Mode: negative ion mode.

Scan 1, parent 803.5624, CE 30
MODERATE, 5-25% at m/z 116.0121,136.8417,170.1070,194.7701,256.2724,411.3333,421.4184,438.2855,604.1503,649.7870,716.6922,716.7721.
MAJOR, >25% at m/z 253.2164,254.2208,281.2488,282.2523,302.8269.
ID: Ion formula C43H81NO10P-; adduct and structure open. What was isolated is the M+1 isotope of that ion. RT 11.0 min.

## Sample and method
Acquired on: Thermo Q Exactive HF-X Orbitrap
Method: data-dependent MS2, negative mode
Run type: pooled QC
This injection: chromatography: Reversed phase; Thermo Accucore C30 (150 x 2.1mm,2.6um); material: Hep3B Cells
Dataset: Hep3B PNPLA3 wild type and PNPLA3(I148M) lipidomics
